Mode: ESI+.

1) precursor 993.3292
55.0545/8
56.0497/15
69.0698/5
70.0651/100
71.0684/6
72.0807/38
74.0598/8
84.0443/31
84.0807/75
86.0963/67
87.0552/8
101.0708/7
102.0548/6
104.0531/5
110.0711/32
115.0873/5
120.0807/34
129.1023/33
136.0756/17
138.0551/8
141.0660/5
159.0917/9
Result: Low-mass fragments fit 159.0917 C10H11N2+, 141.0660 C6H9N2O2+, 138.0551 C7H8NO2+, 136.0756 C8H10NO+, 110.0711 C5H8N3+, 102.0548 C4H8NO2+, 101.0708 C4H9N2O+, 87.0552 C3H7N2O+, 86.0963 C5H12N+, 84.0807 C5H10N+, 84.0443 C4H6NO+, 74.0598 C3H8NO+, 72.0807 C4H10N+, 70.0651 C4H8N+, 69.0698 C5H9+, 56.0497 C3H6N+, 55.0545 C4H7+. Possible markers: 136.0756 (tyrosine immonium), 110.0711 (histidine immonium), 86.0963 (leucine or isoleucine immonium). Retention 317 s.

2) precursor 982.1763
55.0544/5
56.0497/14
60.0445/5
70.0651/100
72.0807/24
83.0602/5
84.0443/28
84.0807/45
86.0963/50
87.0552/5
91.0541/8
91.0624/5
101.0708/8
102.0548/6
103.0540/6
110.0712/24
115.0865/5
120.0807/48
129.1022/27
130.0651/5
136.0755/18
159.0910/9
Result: Low-mass fragments fit 159.0910 C10H11N2+, 136.0755 C8H10NO+, 130.0651 C9H8N+, 110.0712 C5H8N3+, 103.0540 C8H7+, 102.0548 C4H8NO2+, 101.0708 C4H9N2O+, 91.0541 C7H7+, 86.0963 C5H12N+, 84.0807 C5H10N+, 84.0443 C4H6NO+, 72.0807 C4H10N+, 70.0651 C4H8N+, 56.0497 C3H6N+, 55.0544 C4H7+. Possible markers: 136.0755 (tyrosine immonium), 110.0712 (histidine immonium), 86.0963 (leucine or isoleucine immonium). Retention 320 s.

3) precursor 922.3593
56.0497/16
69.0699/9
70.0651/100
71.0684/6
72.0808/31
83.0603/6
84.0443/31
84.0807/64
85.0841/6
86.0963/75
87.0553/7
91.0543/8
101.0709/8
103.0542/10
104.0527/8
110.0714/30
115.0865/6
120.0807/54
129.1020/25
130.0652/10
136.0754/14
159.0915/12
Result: Low-mass fragments fit 159.0915 C10H11N2+, 136.0754 C8H10NO+, 130.0652 C9H8N+, 115.0865 C5H11N2O+, 110.0714 C5H8N3+, 103.0542 C8H7+, 101.0709 C4H9N2O+, 91.0543 C7H7+, 87.0553 C3H7N2O+, 86.0963 C5H12N+, 84.0807 C5H10N+, 84.0443 C4H6NO+, 83.0603 C4H7N2+, 72.0808 C4H10N+, 70.0651 C4H8N+, 69.0699 C5H9+, 56.0497 C3H6N+. Possible markers: 110.0714 (histidine immonium), 86.0963 (leucine or isoleucine immonium), 84.0807 (lysine or pipecolate immonium). Retention 318 s.

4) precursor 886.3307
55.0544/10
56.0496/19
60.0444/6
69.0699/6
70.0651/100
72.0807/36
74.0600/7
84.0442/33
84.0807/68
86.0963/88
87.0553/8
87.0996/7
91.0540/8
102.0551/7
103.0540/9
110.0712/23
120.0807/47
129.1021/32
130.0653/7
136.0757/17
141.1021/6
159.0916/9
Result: Low-mass fragments fit 159.0916 C10H11N2+, 141.1021 C7H13N2O+, 136.0757 C8H10NO+, 130.0653 C9H8N+, 110.0712 C5H8N3+, 103.0540 C8H7+, 102.0551 C4H8NO2+, 91.0540 C7H7+, 87.0553 C3H7N2O+, 86.0963 C5H12N+, 84.0807 C5H10N+, 84.0442 C4H6NO+, 74.0600 C3H8NO+, 72.0807 C4H10N+, 70.0651 C4H8N+, 69.0699 C5H9+, 60.0444 C2H6NO+, 56.0496 C3H6N+, 55.0544 C4H7+. Possible markers: 136.0757 (tyrosine immonium), 110.0712 (histidine immonium), 86.0963 (leucine or isoleucine immonium). Retention 318 s.

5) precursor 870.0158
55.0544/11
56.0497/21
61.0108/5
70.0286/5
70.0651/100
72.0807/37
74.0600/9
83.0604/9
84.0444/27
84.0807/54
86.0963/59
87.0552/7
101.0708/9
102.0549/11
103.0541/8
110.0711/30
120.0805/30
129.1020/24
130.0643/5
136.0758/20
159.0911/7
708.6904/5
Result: Low-mass fragments fit 159.0911 C10H11N2+, 136.0758 C8H10NO+, 110.0711 C5H8N3+, 103.0541 C8H7+, 102.0549 C4H8NO2+, 101.0708 C4H9N2O+, 87.0552 C3H7N2O+, 86.0963 C5H12N+, 84.0807 C5H10N+, 84.0444 C4H6NO+, 83.0604 C4H7N2+, 74.0600 C3H8NO+, 72.0807 C4H10N+, 70.0651 C4H8N+, 70.0286 C3H4NO+, 56.0497 C3H6N+, 55.0544 C4H7+. Possible markers: 136.0758 (tyrosine immonium), 110.0711 (histidine immonium), 86.0963 (leucine or isoleucine immonium). Retention 320 s.

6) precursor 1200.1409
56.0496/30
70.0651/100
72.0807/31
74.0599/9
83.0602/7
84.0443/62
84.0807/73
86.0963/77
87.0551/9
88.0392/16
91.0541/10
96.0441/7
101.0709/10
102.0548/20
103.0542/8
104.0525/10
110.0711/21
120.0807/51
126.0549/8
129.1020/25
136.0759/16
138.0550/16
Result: Low-mass fragments fit 138.0550 C7H8NO2+, 136.0759 C8H10NO+, 126.0549 C6H8NO2+, 110.0711 C5H8N3+, 103.0542 C8H7+, 102.0548 C4H8NO2+, 101.0709 C4H9N2O+, 96.0441 C5H6NO+, 91.0541 C7H7+, 88.0392 C3H6NO2+, 87.0551 C3H7N2O+, 86.0963 C5H12N+, 84.0807 C5H10N+, 84.0443 C4H6NO+, 83.0602 C4H7N2+, 74.0599 C3H8NO+, 72.0807 C4H10N+, 70.0651 C4H8N+, 56.0496 C3H6N+. Possible markers: 136.0759 (tyrosine immonium), 110.0711 (histidine immonium), 86.0963 (leucine or isoleucine immonium). Retention 319 s.

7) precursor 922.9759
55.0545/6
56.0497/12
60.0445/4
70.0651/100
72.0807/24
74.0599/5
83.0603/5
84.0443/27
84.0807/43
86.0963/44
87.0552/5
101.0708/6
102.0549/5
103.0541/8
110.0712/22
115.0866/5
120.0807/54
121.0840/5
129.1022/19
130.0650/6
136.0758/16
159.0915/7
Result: Low-mass fragments fit 159.0915 C10H11N2+, 136.0758 C8H10NO+, 130.0650 C9H8N+, 110.0712 C5H8N3+, 103.0541 C8H7+, 102.0549 C4H8NO2+, 101.0708 C4H9N2O+, 87.0552 C3H7N2O+, 86.0963 C5H12N+, 84.0807 C5H10N+, 84.0443 C4H6NO+, 83.0603 C4H7N2+, 72.0807 C4H10N+, 70.0651 C4H8N+, 56.0497 C3H6N+, 55.0545 C4H7+. Possible markers: 136.0758 (tyrosine immonium), 110.0712 (histidine immonium), 86.0963 (leucine or isoleucine immonium). Retention 316 s.

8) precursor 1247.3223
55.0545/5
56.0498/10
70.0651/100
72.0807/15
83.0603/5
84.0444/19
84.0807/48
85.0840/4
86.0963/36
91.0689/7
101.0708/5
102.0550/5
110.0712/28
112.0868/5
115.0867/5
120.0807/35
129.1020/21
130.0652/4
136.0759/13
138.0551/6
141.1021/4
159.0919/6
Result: Low-mass fragments fit 159.0919 C10H11N2+, 138.0551 C7H8NO2+, 136.0759 C8H10NO+, 115.0867 C5H11N2O+, 110.0712 C5H8N3+, 102.0550 C4H8NO2+, 86.0963 C5H12N+, 84.0807 C5H10N+, 84.0444 C4H6NO+, 72.0807 C4H10N+, 70.0651 C4H8N+, 56.0498 C3H6N+. Possible markers: 110.0712 (histidine immonium), 86.0963 (leucine or isoleucine immonium), 84.0807 (lysine or pipecolate immonium). Retention 317 s.

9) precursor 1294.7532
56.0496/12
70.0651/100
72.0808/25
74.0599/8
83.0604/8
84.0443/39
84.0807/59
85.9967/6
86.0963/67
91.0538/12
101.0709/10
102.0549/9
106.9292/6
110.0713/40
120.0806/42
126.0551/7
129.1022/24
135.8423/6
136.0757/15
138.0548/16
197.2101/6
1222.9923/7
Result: Low-mass fragments fit 138.0548 C7H8NO2+, 136.0757 C8H10NO+, 126.0551 C6H8NO2+, 110.0713 C5H8N3+, 102.0549 C4H8NO2+, 101.0709 C4H9N2O+, 91.0538 C7H7+, 86.0963 C5H12N+, 84.0807 C5H10N+, 84.0443 C4H6NO+, 83.0604 C4H7N2+, 74.0599 C3H8NO+, 72.0808 C4H10N+, 70.0651 C4H8N+, 56.0496 C3H6N+. Possible markers: 110.0713 (histidine immonium), 86.0963 (leucine or isoleucine immonium), 84.0807 (lysine or pipecolate immonium). Retention 320 s.

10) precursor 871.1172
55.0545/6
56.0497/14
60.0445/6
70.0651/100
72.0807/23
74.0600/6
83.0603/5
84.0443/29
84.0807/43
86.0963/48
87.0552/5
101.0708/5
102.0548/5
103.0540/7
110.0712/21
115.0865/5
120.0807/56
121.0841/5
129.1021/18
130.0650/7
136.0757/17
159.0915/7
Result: Low-mass fragments fit 159.0915 C10H11N2+, 136.0757 C8H10NO+, 130.0650 C9H8N+, 115.0865 C5H11N2O+, 110.0712 C5H8N3+, 103.0540 C8H7+, 87.0552 C3H7N2O+, 86.0963 C5H12N+, 84.0807 C5H10N+, 84.0443 C4H6NO+, 83.0603 C4H7N2+, 74.0600 C3H8NO+, 72.0807 C4H10N+, 70.0651 C4H8N+, 60.0445 C2H6NO+, 56.0497 C3H6N+, 55.0545 C4H7+. Possible markers: 136.0757 (tyrosine immonium), 110.0712 (histidine immonium), 86.0963 (leucine or isoleucine immonium). Retention 317 s.

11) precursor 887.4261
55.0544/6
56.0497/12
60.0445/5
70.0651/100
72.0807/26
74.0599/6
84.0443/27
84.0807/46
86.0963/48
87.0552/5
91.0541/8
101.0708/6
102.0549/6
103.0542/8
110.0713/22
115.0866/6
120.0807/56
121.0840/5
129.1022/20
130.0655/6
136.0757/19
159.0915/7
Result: Low-mass fragments fit 159.0915 C10H11N2+, 136.0757 C8H10NO+, 130.0655 C9H8N+, 115.0866 C5H11N2O+, 110.0713 C5H8N3+, 103.0542 C8H7+, 102.0549 C4H8NO2+, 101.0708 C4H9N2O+, 91.0541 C7H7+, 87.0552 C3H7N2O+, 86.0963 C5H12N+, 84.0807 C5H10N+, 84.0443 C4H6NO+, 74.0599 C3H8NO+, 72.0807 C4H10N+, 70.0651 C4H8N+, 60.0445 C2H6NO+, 56.0497 C3H6N+, 55.0544 C4H7+. Possible markers: 136.0757 (tyrosine immonium), 110.0713 (histidine immonium), 86.0963 (leucine or isoleucine immonium). Retention 318 s.

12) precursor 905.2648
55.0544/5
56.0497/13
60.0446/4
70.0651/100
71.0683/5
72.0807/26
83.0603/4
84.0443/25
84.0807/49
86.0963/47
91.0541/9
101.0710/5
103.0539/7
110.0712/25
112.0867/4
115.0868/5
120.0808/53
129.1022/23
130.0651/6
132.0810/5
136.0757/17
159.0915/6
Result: Low-mass fragments fit 159.0915 C10H11N2+, 136.0757 C8H10NO+, 130.0651 C9H8N+, 110.0712 C5H8N3+, 103.0539 C8H7+, 101.0710 C4H9N2O+, 91.0541 C7H7+, 86.0963 C5H12N+, 84.0807 C5H10N+, 84.0443 C4H6NO+, 72.0807 C4H10N+, 70.0651 C4H8N+, 56.0497 C3H6N+, 55.0544 C4H7+. Possible markers: 136.0757 (tyrosine immonium), 110.0712 (histidine immonium), 86.0963 (leucine or isoleucine immonium). Retention 320 s.

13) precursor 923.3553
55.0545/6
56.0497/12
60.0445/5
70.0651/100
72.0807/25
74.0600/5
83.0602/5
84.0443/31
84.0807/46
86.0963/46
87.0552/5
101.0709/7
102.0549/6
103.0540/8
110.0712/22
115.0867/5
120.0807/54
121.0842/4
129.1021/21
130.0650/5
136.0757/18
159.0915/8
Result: Low-mass fragments fit 159.0915 C10H11N2+, 136.0757 C8H10NO+, 130.0650 C9H8N+, 110.0712 C5H8N3+, 103.0540 C8H7+, 102.0549 C4H8NO2+, 101.0709 C4H9N2O+, 87.0552 C3H7N2O+, 86.0963 C5H12N+, 84.0807 C5H10N+, 84.0443 C4H6NO+, 83.0602 C4H7N2+, 74.0600 C3H8NO+, 72.0807 C4H10N+, 70.0651 C4H8N+, 56.0497 C3H6N+, 55.0545 C4H7+. Possible markers: 136.0757 (tyrosine immonium), 110.0712 (histidine immonium), 86.0963 (leucine or isoleucine immonium). Retention 317 s.

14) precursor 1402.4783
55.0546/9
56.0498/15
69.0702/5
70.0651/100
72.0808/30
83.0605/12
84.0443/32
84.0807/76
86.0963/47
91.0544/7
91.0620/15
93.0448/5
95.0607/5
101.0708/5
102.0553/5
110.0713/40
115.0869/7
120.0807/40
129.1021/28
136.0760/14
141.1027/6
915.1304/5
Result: Low-mass fragments fit 141.1027 C7H13N2O+, 136.0760 C8H10NO+, 115.0869 C5H11N2O+, 110.0713 C5H8N3+, 102.0553 C4H8NO2+, 101.0708 C4H9N2O+, 95.0607 C5H7N2+, 93.0448 C5H5N2+, 91.0544 C7H7+, 86.0963 C5H12N+, 84.0807 C5H10N+, 84.0443 C4H6NO+, 83.0605 C4H7N2+, 72.0808 C4H10N+, 70.0651 C4H8N+, 69.0702 C5H9+, 56.0498 C3H6N+, 55.0546 C4H7+. Possible markers: 110.0713 (histidine immonium), 86.0963 (leucine or isoleucine immonium), 84.0807 (lysine or pipecolate immonium). Retention 319 s.

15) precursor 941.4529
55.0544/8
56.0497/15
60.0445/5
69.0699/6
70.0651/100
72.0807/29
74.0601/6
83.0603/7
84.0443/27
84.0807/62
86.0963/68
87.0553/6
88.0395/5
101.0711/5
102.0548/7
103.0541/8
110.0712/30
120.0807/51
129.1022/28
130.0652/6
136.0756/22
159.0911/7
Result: Low-mass fragments fit 159.0911 C10H11N2+, 136.0756 C8H10NO+, 130.0652 C9H8N+, 110.0712 C5H8N3+, 103.0541 C8H7+, 102.0548 C4H8NO2+, 101.0711 C4H9N2O+, 87.0553 C3H7N2O+, 86.0963 C5H12N+, 84.0807 C5H10N+, 84.0443 C4H6NO+, 83.0603 C4H7N2+, 74.0601 C3H8NO+, 72.0807 C4H10N+, 70.0651 C4H8N+, 69.0699 C5H9+, 60.0445 C2H6NO+, 56.0497 C3H6N+, 55.0544 C4H7+. Possible markers: 136.0756 (tyrosine immonium), 110.0712 (histidine immonium), 86.0963 (leucine or isoleucine immonium). Retention 318 s.

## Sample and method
Organism: Mus musculus
Acquired on: Q Exactive
Preparation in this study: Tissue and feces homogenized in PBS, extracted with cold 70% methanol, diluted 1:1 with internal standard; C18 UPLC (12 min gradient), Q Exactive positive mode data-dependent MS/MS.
Sample: extract: 70% methanol
Title: BAAT knockout mouse metabolome
